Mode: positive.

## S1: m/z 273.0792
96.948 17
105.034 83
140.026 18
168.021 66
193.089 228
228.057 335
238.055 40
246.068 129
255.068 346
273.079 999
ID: Ion C15H14ClN2O+, likely [M+H]+ of C15H13ClN2O; structure open. Retention 5.8 min.
Structure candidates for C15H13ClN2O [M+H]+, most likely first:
- 7-chloro-5-phenyl-2,3-dihydro-1H-1,4-benzodiazepin-3-ol, OC1CNc2ccc(Cl)cc2C(c2ccccc2)=N1, p=0.13
- 6-chloro-1-methyl-4-phenylquinazolin-4-ol, CN1C=NC(O)(c2ccccc2)c2cc(Cl)ccc21, p=0.09
- other, p=0.78
Fragment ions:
- 273.079 C15H14ClN2O+ (precursor)
- 246.068 C14H13ClNO+
- 228.057 C14H11ClN+
- 193.089 C14H11N+•
- 168.021 C8H7ClNO+
- 140.026 C7H7ClN+
- 105.034 C7H5O+

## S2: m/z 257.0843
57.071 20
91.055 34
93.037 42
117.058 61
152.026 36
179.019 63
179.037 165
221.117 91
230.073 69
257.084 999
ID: Neutral losses: HCN to 230.073, C6H6 to 179.037. Small ions: 91.055 C7H7+, 57.071 C4H9+. Retention 5.9 min.

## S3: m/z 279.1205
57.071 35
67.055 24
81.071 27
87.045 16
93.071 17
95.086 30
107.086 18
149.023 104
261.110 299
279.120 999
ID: Ion C13H20NaO5+, likely [M+Na]+ of C13H20O5; structure open. Retention 5.9 min.

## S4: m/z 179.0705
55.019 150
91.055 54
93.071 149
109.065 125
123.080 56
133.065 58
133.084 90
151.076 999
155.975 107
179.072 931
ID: Ion C10H11O3+, likely [M+H]+ of C10H10O3; structure open. Retention 5.8 min.
Fragment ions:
- 179.072 C10H11O3+ (precursor)
- 151.076 C9H11O2+
- 133.065 C9H9O+
- 123.080 C8H11O+
- 109.065 C7H9O+
- 93.071 C7H9+
- 91.055 C7H7+
- 55.019 C3H3O+

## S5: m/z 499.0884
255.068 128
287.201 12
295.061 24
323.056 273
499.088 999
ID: Likely CN1C(=O)C(OC2OC(C(=O)O)C(O)C(O)C2O)N=C(c2ccccc2)c2cc(Cl)ccc21 or a close isomer (C22H21ClN2O8, [M+Na]+). Retention 5.9 min.
Structure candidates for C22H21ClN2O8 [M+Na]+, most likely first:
- CN1C(=O)C(OC2OC(C(=O)O)C(O)C(O)C2O)N=C(c2ccccc2)c2cc(Cl)ccc21, p=0.73
- other, p=0.27
Fragment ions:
- 499.088 C22H21ClN2NaO8+ (precursor)
- 323.056 C18H11O6+
- 295.061 C17H11O5+

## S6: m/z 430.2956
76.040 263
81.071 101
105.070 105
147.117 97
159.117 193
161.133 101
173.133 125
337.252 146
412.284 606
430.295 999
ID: Composition C26H40NO4+; not identified further. Class: Steroids and steroid derivatives. Retention 5.8 min.
Fragment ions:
- 430.295 C26H40NO4+ (precursor)
- 173.133 C13H17+
- 161.133 C12H17+
- 159.117 C12H15+
- 147.117 C11H15+
- 105.070 C8H9+
- 81.071 C6H9+
- 76.040 C2H6NO2+

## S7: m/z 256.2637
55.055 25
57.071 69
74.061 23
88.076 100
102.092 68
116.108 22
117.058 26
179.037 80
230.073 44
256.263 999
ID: Likely Palmitamide, CCCCCCCCCCCCCCCC(N)=O or a close isomer (C16H33NO, [M+H]+). Class: Fatty Acyls. Retention 5.9 min.
Structure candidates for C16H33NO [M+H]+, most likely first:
- Palmitamide, CCCCCCCCCCCCCCCC(N)=O, p=0.81
- other, p=0.19
Fragment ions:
- 256.263 C16H34NO+ (precursor)
- 116.108 C6H14NO+
- 102.092 C5H12NO+
- 88.076 C4H10NO+
- 74.061 C3H8NO+
- 57.071 C4H9+
- 55.055 C4H7+

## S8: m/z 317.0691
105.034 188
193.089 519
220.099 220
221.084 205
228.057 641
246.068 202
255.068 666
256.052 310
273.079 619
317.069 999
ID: Ion C16H14ClN2O3+, likely [M+H]+ of C16H13ClN2O3; structure open. Retention 5.8 min.
Fragment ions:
- 317.069 C16H14ClN2O3+ (precursor)
- 246.068 C14H13ClNO+
- 228.057 C14H11ClN+
- 221.084 C15H11NO+•
- 220.099 C15H12N2+•
- 193.089 C14H11N+•
- 105.034 C7H5O+

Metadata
Sample origin: Homo sapiens
Study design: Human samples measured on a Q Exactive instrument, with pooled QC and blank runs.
Method: Q Exactive
Dataset: data grenoble-08-06-2020-blabla
Tags: chu
